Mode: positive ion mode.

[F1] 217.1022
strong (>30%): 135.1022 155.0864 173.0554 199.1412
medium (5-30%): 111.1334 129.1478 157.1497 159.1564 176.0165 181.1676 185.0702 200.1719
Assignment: Unassigned. It comes off at 3.3 min.

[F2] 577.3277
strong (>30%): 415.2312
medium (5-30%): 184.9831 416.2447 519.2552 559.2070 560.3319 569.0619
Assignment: Candidate ion formulas, none certain: C34H45N2O6+ 0.09. It comes off at 9.0 min.

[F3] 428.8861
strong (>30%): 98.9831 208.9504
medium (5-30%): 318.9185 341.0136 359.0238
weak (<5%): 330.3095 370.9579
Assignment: Likely inorganic or metal-containing ion. It comes off at 10.8 min.

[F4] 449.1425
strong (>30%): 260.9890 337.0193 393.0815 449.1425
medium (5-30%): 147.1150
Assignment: Candidate ion formulas, none certain: C22H25O10+ 0.18. Precursor loses C4H8 to 393.0815. It comes off at 12.5 min.

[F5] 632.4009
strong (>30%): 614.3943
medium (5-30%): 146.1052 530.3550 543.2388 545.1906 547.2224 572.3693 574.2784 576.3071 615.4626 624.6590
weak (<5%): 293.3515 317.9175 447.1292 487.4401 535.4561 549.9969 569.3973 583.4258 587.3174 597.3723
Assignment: Unknown. It comes off at 13.3 min.

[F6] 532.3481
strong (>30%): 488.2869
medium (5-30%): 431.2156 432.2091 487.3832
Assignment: Candidate ion formulas, none certain: C27H50NO9+ 0.23. It comes off at 13.6 min.

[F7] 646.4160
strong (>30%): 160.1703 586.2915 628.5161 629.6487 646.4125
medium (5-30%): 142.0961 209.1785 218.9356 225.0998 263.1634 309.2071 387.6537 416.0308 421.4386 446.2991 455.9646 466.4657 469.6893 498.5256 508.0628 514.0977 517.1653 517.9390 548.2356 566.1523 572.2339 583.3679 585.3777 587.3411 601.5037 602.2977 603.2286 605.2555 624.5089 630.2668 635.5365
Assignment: Precursor loses C3H9N to 587.3411. By mass alone: 160.1703 C9H22NO+. It comes off at 14.8 min.

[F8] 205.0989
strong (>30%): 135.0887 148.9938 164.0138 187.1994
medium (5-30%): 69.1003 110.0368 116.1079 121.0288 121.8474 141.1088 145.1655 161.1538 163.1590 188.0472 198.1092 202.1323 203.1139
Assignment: No confident match or formula. It comes off at 15.6 min.

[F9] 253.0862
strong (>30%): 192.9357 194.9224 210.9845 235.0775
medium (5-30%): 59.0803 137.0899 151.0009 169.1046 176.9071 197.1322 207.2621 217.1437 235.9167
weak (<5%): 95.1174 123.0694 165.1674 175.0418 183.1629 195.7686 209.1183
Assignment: Tentative composition C16H13O3+. Much of the strong signal is not assigned to this ion. It comes off at 20.8 min.

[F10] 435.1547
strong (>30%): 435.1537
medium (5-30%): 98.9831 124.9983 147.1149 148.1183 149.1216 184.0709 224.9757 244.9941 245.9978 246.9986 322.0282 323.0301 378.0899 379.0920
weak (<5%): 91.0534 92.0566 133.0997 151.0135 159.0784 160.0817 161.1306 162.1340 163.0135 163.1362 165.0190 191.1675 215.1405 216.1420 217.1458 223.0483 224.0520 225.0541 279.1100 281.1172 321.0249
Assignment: Precursor loses C4H8 to 379.0920. By mass alone: 91.0534 C7H7+. It comes off at 21.2 min.

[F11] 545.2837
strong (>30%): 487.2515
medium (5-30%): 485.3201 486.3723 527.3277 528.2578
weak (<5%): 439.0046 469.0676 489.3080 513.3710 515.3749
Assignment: Candidate ion formulas, none certain: C33H41N2O3S+ 0.11. It comes off at 21.8 min.

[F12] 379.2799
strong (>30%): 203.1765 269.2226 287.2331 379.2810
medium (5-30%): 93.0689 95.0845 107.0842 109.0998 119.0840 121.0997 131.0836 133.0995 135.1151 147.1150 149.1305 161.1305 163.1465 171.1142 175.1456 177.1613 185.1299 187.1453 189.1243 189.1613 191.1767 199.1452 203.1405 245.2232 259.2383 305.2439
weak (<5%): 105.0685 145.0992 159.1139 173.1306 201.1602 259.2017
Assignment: Candidate ion formulas, none certain: C18H39N2O6+ 0.37. It comes off at 22.0 min.

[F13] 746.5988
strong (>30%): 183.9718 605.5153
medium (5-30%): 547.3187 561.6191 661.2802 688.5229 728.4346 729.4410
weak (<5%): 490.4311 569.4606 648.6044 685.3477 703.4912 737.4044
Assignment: Candidate ion formulas, none certain: C42H86NO5P2+ 0.13. It comes off at 24.6 min.

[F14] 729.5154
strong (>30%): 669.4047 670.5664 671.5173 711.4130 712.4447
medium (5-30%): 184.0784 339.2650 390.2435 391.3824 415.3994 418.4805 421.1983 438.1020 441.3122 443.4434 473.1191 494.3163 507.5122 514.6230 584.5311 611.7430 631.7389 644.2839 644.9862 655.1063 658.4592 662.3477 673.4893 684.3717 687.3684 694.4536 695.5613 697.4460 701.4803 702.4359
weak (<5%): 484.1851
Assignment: Tentative composition C39H74N2O8P+. Another ion of the same compound would help confirm this. Much of the strong signal is not assigned to this ion. It comes off at 25.4 min.

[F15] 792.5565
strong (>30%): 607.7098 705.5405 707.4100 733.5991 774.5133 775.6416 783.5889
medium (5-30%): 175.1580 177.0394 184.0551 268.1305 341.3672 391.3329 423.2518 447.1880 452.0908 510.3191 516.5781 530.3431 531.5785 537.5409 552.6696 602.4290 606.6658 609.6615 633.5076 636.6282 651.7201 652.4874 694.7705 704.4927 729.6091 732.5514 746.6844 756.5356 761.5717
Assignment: Tentative composition C45H79NO8P+. This scan alone may not settle the call. Much of the strong signal is not assigned to this ion. It comes off at 26.3 min.

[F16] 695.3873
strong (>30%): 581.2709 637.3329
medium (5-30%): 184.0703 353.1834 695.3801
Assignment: Candidate ion formulas, none certain: C37H56N2NaO9+ 0.12. It comes off at 27.5 min.

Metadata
Organism or sample type: Homo sapiens
Instrument: LTQ Orbitrap Velos
This injection: extract: MPLEx chloroform/methanol, organic phase (lipids); strain: Calu-3; material: cultured lung cells, lipid extract; treatment: mock infection; method: lipidomics LC-MS/MS, positive mode, C18 column, LTQ Orbitrap Velos; time: 48 h
Dataset: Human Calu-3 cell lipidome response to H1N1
Tags: omics, lipidomics, H7N9
